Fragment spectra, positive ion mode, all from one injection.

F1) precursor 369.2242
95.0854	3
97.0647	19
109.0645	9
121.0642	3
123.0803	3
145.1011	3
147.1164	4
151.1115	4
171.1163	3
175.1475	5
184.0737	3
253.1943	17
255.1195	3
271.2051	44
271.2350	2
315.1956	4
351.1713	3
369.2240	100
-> Fragments with one fitting formula: 171.1163 C13H15+, 151.1115 C10H15O+, 147.1164 C11H15+, 145.1011 C11H13+, 123.0803 C8H11O+, 109.0645 C7H9O+, 97.0647 C6H9O+, 95.0854 C7H11+. Ranked ion formulas (unconfirmed): C24H33OS+ (score 0.27, explains 85%). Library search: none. Observed at 12.7 min.

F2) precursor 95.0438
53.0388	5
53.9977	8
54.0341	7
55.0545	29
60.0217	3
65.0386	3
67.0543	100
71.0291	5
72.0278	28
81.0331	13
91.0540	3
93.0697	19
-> No confident formula. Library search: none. Observed at 12.8 min.

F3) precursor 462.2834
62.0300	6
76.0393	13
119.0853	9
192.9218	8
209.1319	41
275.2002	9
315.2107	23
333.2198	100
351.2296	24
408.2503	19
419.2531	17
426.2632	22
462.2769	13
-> Ion C26H40NO6+, likely [M+H]+ of C26H39NO6; structure open. Likely class: Steroids and steroid derivatives. A better scan would help confirm this. Confidence 0.77. Observed at 13.0 min.
Peaks:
76.0393: C2H6NO2+
119.0853: C9H11+
209.1319: C16H17+
275.2002: C18H27O2+
315.2107: C24H27+
333.2198: C24H29O+
408.2503: C23H36O6+•
426.2632: C26H36NO4+

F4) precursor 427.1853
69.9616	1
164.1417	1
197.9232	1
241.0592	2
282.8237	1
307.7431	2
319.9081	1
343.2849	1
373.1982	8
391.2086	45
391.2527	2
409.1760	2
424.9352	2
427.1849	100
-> Best ion formula, uncertain: C20H33ClNaO6+. Confidence 0.73. Observed at 13.0 min.
Peaks:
241.0592: C10H15ClNaO3+
391.2086: C20H32NaO6+
409.1760: C20H31ClNaO5+
427.1849: C20H33ClNaO6+ precursor

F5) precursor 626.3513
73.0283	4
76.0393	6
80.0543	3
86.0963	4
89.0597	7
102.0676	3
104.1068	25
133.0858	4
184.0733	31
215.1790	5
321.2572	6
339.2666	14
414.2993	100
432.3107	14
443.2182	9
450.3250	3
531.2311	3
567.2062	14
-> Fragments with one fitting formula: 104.1068 C5H14NO+, 89.0597 C4H9O2+, 76.0393 C2H6NO2+. Ranked ion formulas (unconfirmed): C32H52NO11+ (score 0.39, explains 78%). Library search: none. Observed at 13.2 min.

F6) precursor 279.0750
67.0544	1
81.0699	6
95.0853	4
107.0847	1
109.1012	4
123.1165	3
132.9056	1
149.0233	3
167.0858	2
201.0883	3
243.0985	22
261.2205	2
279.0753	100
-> Ion C13H17ClNaO3+, likely [M+Na]+ of C13H17ClO3; structure open. Confidence 0.90. Observed at 13.2 min.
Peaks:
67.0544: C5H7+
81.0699: C6H9+
95.0853: C7H11+
107.0847: C8H11+
109.1012: C8H13+
123.1165: C9H15+
167.0858: C13H11+
201.0883: C11H14NaO2+
243.0985: C13H16NaO3+
279.0753: C13H17ClNaO3+ precursor

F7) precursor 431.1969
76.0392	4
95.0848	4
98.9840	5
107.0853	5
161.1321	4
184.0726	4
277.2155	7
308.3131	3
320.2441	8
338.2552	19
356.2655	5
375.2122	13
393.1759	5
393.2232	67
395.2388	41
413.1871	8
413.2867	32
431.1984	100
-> Precursor loses H2O to 413.1871. Fragments with one fitting formula: 161.1321 C12H17+, 107.0853 C8H11+, 95.0848 C7H11+, 76.0392 C2H6NO2+. No confident formula. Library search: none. Observed at 13.2 min.

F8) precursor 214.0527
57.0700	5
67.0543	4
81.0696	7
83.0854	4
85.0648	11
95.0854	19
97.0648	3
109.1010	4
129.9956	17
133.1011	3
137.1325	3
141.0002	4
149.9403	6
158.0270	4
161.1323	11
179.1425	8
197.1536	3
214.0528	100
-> Ranked ion formulas (unconfirmed): C9H12NO3S+ (score 0.74, explains 60%). If right, neutral C9H11NO3S, [M+H]+. Under C9H12NO3S+: fragment formulas: 158.0270 C6H8NO2S+, 141.0002 C6H5O2S+, 129.9956 C4H4NO2S+, 97.0648 C6H9O+, 95.0854 C7H11+, 85.0648 C5H9O+, 83.0854 C6H11+, 81.0696 C6H9+, 67.0543 C5H7+, 57.0700 C4H9+. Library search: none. Observed at 13.3 min.

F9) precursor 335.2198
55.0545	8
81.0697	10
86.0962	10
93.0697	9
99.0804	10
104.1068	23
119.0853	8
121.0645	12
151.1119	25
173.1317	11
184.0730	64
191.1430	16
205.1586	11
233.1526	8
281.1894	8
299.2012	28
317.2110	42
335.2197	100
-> Precursor loses 3 H2O to 281.1894. Fragments with one fitting formula: 173.1317 C13H17+, 151.1119 C10H15O+, 121.0645 C8H9O+, 119.0853 C9H11+, 104.1068 C5H14NO+, 99.0804 C6H11O+, 93.0697 C7H9+, 86.0962 C5H12N+, 81.0697 C6H9+, 55.0545 C4H7+. No confident formula. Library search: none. Observed at 13.3 min.

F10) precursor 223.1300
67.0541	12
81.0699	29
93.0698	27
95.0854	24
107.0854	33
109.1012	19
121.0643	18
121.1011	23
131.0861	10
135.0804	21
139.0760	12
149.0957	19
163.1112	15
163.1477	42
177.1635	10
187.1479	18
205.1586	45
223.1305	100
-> Fragments with one fitting formula: 149.0957 C10H13O+, 109.1012 C8H13+, 95.0854 C7H11+, 81.0699 C6H9+, 67.0541 C5H7+. No confident formula. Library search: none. Observed at 13.3 min.

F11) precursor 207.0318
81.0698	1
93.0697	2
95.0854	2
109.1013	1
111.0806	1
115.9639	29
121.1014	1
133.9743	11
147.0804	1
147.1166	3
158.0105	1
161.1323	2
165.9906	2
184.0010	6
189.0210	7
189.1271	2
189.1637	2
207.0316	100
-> Precursor loses H2O to 189.0210. No confident formula. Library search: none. Observed at 13.3 min.

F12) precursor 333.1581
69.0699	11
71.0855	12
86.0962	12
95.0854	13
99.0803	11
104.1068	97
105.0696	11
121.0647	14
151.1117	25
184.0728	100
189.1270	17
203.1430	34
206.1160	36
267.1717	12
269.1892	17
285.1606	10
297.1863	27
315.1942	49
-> Fragments with one fitting formula: 151.1117 C10H15O+, 121.0647 C8H9O+, 105.0696 C8H9+, 104.1068 C5H14NO+, 99.0803 C6H11O+, 95.0854 C7H11+, 86.0962 C5H12N+, 71.0855 C5H11+, 69.0699 C5H9+. No confident formula. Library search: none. Observed at 13.3 min.

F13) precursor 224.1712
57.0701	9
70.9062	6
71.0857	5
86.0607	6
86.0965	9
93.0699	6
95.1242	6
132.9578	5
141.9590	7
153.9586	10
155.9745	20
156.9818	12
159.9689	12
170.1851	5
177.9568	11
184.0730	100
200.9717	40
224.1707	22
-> No confident formula. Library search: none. Observed at 13.4 min.

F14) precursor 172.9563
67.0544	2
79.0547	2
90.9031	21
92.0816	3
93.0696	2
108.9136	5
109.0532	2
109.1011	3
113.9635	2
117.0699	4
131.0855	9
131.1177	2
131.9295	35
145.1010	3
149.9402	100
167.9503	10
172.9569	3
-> Likely inorganic or metal-containing ion. Confidence 0.80. Observed at 13.4 min.

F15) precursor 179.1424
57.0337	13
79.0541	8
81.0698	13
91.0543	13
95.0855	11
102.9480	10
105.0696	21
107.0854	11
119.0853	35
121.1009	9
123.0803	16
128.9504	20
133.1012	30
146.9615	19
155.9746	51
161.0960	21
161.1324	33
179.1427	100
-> Ion formula C12H19O+; adduct and structure open. Confidence 1.00. Observed at 13.4 min.
Peaks:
57.0337: C3H5O+
79.0541: C6H7+
81.0698: C6H9+
91.0543: C7H7+
95.0855: C7H11+
105.0696: C8H9+
107.0854: C8H11+
119.0853: C9H11+
121.1009: C9H13+
123.0803: C8H11O+
133.1012: C10H13+
161.1324: C12H17+
179.1427: C12H19O+ precursor

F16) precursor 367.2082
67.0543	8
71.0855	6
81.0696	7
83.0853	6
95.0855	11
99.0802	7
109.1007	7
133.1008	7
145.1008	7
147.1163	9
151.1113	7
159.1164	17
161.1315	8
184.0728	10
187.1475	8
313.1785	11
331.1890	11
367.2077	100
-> Fragments with one fitting formula: 159.1164 C12H15+, 151.1113 C10H15O+, 147.1163 C11H15+, 145.1008 C11H13+, 133.1008 C10H13+, 109.1007 C8H13+, 99.0802 C6H11O+, 95.0855 C7H11+, 83.0853 C6H11+, 81.0696 C6H9+, 71.0855 C5H11+, 67.0543 C5H7+. No confident formula. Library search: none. Observed at 13.4 min.

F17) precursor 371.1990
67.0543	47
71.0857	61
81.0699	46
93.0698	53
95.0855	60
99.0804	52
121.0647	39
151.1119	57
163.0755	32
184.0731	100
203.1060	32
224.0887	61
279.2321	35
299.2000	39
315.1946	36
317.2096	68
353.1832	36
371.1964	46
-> Fragments with one fitting formula: 151.1119 C10H15O+, 121.0647 C8H9O+, 99.0804 C6H11O+, 95.0855 C7H11+, 93.0698 C7H9+, 81.0699 C6H9+, 71.0857 C5H11+, 67.0543 C5H7+. No confident formula. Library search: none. Observed at 13.5 min.

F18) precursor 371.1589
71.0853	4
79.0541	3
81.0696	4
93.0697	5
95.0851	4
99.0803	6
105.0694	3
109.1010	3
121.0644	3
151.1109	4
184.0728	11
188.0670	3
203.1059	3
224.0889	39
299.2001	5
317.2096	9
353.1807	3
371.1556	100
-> Fragments with one fitting formula: 121.0644 C8H9O+, 109.1010 C8H13+, 105.0694 C8H9+, 99.0803 C6H11O+, 95.0851 C7H11+, 93.0697 C7H9+, 81.0696 C6H9+, 79.0541 C6H7+, 71.0853 C5H11+. No confident formula. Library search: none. Observed at 13.5 min.

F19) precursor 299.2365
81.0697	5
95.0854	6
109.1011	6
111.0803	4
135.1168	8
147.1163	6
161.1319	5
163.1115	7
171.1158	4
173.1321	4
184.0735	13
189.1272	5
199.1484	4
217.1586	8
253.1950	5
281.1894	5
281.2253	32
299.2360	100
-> Precursor loses H2O to 281.2253, C2H6O to 253.1950. Fragments with one fitting formula: 173.1321 C13H17+, 163.1115 C11H15O+, 161.1319 C12H17+, 147.1163 C11H15+, 135.1168 C10H15+, 111.0803 C7H11O+, 109.1011 C8H13+, 95.0854 C7H11+, 81.0697 C6H9+. No confident formula. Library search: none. Observed at 13.5 min.

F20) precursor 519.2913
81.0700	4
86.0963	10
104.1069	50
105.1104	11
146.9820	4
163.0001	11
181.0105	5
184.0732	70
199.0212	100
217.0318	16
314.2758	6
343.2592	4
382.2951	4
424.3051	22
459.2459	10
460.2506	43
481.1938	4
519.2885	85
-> Fragments with one fitting formula: 104.1069 C5H14NO+, 86.0963 C5H12N+. No confident formula. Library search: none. Observed at 13.6 min.

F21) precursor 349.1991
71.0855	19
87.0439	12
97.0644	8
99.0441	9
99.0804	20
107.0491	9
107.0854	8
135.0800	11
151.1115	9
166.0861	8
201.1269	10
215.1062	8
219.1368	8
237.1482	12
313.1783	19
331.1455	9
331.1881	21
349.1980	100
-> Precursor loses H2O to 331.1881, 2 H2O to 313.1783. Fragments with one fitting formula: 151.1115 C10H15O+, 135.0800 C9H11O+, 107.0854 C8H11+, 107.0491 C7H7O+, 99.0804 C6H11O+, 99.0441 C5H7O2+, 97.0644 C6H9O+, 87.0439 C4H7O2+, 71.0855 C5H11+. No confident formula. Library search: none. Observed at 13.6 min.

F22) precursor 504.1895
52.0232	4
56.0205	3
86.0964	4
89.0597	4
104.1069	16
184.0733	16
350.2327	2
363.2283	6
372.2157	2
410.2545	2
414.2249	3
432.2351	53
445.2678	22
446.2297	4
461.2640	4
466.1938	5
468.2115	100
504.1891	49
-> Fragments with one fitting formula: 104.1069 C5H14NO+. Ranked ion formulas (unconfirmed): C18H41ClKNO8P+ (score 0.50, explains 62%). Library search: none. Observed at 13.6 min.

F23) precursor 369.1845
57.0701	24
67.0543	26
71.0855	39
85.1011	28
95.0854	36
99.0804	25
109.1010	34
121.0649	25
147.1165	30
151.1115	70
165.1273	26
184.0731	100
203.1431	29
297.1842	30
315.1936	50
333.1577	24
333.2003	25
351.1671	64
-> Fragments with one fitting formula: 165.1273 C11H17O+, 151.1115 C10H15O+, 147.1165 C11H15+, 121.0649 C8H9O+, 109.1010 C8H13+, 99.0804 C6H11O+, 95.0854 C7H11+, 85.1011 C6H13+, 71.0855 C5H11+, 67.0543 C5H7+, 57.0701 C4H9+. No confident formula. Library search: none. Observed at 13.6 min.

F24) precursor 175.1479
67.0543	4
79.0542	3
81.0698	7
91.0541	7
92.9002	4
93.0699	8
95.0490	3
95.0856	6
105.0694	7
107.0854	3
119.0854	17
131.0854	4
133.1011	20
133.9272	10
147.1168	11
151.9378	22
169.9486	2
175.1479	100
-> Ion formula C13H19+; adduct and structure open. Confidence 1.00. Observed at 13.6 min.
Peaks:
67.0543: C5H7+
79.0542: C6H7+
81.0698: C6H9+
91.0541: C7H7+
93.0699: C7H9+
95.0856: C7H11+
105.0694: C8H9+
107.0854: C8H11+
119.0854: C9H11+
131.0854: C10H11+
133.1011: C10H13+
147.1168: C11H15+
175.1479: C13H19+ precursor

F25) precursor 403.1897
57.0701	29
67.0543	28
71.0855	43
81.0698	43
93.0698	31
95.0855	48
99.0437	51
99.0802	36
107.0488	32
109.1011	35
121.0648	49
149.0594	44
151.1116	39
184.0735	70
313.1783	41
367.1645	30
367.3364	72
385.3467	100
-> Fragments with one fitting formula: 151.1116 C10H15O+, 121.0648 C8H9O+, 109.1011 C8H13+, 107.0488 C7H7O+, 99.0802 C6H11O+, 99.0437 C5H7O2+, 95.0855 C7H11+, 93.0698 C7H9+, 81.0698 C6H9+, 71.0855 C5H11+, 67.0543 C5H7+, 57.0701 C4H9+. No confident formula. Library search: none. Observed at 13.6 min.

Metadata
Species: Homo sapiens
Preparation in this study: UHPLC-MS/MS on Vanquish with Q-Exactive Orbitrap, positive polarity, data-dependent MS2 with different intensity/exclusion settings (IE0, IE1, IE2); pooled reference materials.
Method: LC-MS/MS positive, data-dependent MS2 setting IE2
Material: cord serum
Study: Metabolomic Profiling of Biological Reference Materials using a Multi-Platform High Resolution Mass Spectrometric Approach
